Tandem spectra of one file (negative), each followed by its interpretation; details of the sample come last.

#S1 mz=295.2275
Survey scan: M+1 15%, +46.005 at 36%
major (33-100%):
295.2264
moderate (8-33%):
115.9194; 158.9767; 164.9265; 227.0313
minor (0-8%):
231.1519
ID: Reads as inorganic or metal-containing ion. A better scan would help confirm this. Eluted at 22.6 min. CE 25.

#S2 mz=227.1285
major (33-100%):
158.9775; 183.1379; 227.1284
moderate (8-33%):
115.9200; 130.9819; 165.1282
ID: Neutral losses: CO2 to 183.1379. The spectrum may be mixed. Eluted at 22.5 min. CE 25.

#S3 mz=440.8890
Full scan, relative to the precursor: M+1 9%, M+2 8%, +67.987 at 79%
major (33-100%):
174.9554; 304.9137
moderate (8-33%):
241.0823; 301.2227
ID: Reads as inorganic or metal-containing ion. A better scan would help confirm this. Eluted at 22.5 min. CE 25.

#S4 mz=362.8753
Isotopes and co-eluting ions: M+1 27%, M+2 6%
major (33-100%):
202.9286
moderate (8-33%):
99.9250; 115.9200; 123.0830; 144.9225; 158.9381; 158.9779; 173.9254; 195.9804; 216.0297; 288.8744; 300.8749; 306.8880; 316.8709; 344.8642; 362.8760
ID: Reads as inorganic or metal-containing ion. Eluted at 22.5 min. CE 25.

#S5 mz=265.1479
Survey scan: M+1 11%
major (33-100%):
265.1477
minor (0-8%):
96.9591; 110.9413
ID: Ion formula probably C12H25O4S-. Likely class: Organic sulfuric acids and derivatives. A better scan would help confirm this. Eluted at 22.5 min. CE 25.
Assigned peaks: 265.1477 C12H25O4S- (precursor) | 96.9591 HO4S-
Possible structures for C12H26O4S [M-H]- (probability): 0.28 Dodecyl sulfate, CCCCCCCCCCCCOS(=O)(=O)O | 0.03 dodecan-5-yl hydrogen sulfate, CCCCCCCC(CCCC)OS(=O)(=O)O | 0.69 none of these

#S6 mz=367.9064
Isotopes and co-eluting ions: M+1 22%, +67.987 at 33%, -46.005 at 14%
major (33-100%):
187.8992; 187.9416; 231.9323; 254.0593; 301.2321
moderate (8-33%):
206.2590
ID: Reads as inorganic or metal-containing ion. Eluted at 22.5 min. CE 25.

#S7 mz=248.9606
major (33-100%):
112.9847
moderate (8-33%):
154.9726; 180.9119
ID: Ion formula C10H2O6P-; adduct and structure open. Possibly formed in the source. The spectrum may be mixed. Eluted at 22.6 min. CE 25.

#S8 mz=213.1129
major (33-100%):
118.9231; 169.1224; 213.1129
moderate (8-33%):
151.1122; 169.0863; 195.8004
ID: Ion formula probably C11H17O4-. A better scan would help confirm this. The spectrum may be mixed. Eluted at 22.5 min. CE 25.
Assigned peaks: 213.1129 C11H17O4- (precursor) | 169.1224 C10H17O2- loss of CO2 | 169.0863 C9H13O3- loss of C2H4O | 151.1122 C10H15O- loss of CH2O3

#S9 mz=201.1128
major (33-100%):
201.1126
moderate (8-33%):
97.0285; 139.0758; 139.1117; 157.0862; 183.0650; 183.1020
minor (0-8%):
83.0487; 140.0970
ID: Ion formula probably C10H17O4-. A better scan would help confirm this. The spectrum may be mixed. Eluted at 22.5 min. CE 25.
Assigned peaks: 201.1126 C10H17O4- (precursor) | 183.1020 C10H15O3- loss of H2O | 157.0862 C8H13O3- loss of C2H4O | 139.1117 C9H15O- loss of CH2O3 | 139.0758 C8H11O2- loss of C2H6O2 | 97.0285 C5H5O2-

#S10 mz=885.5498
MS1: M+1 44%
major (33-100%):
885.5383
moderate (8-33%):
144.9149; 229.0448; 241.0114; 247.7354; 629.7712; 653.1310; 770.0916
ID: Likely formula C47H83O13P ([M-H]-, ion C47H82O13P-). Much of the strong signal is not assigned to this ion. Eluted at 22.5 min. CE 25.

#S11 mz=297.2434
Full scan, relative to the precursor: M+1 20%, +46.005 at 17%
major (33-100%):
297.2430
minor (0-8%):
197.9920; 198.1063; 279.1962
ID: Ion formula probably C18H33O3-. A better scan would help confirm this. Eluted at 22.5 min. CE 25.

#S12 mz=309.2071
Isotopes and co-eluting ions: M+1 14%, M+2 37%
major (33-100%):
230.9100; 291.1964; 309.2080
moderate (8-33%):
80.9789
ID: Ion formula probably C18H29O4-. Eluted at 22.5 min. CE 25.
Assigned peaks: 309.2080 C18H29O4- (precursor) | 291.1964 C18H27O3- loss of H2O

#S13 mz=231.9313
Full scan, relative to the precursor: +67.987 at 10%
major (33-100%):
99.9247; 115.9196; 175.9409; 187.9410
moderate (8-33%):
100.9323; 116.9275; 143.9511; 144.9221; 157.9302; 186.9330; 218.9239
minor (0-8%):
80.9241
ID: Reads as inorganic or metal-containing ion. Eluted at 22.5 min. CE 25.

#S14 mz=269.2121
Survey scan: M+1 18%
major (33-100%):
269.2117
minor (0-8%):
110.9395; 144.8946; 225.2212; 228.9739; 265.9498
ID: Ion formula C16H29O3-; adduct and structure open. Eluted at 22.5 min. CE 25.

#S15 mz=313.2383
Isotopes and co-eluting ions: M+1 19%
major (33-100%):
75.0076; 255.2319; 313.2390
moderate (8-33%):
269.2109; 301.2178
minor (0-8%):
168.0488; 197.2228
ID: Likely formula C18H34O4 ([M-H]-, ion C18H33O4-). Eluted at 22.5 min. CE 25.

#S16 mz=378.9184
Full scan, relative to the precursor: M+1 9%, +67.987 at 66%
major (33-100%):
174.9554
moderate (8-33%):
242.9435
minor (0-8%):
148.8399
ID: Reads as inorganic or metal-containing ion. A better scan would help confirm this. Eluted at 22.5 min. CE 25.

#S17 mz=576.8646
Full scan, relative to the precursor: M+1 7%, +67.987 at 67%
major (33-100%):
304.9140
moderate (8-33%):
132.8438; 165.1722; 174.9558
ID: Reads as inorganic or metal-containing ion. Eluted at 22.5 min. CE 25.

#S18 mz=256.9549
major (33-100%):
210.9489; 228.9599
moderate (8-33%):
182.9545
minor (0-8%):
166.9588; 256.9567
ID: Reads as inorganic or metal-containing ion. The spectrum may be mixed. Eluted at 22.5 min. CE 25.

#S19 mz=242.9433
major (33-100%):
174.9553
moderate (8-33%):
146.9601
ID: Reads as inorganic or metal-containing ion. A better scan would help confirm this. The spectrum may be mixed. Eluted at 22.5 min. CE 25.

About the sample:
Sample origin: Mus musculus
Acquired on: Thermo Q Exactive Plus Orbitrap
Sample: material: liver; method: negative mode, reversed phase C18; genotype: wild type; treatment: 24 h fasting, no NAC
Study: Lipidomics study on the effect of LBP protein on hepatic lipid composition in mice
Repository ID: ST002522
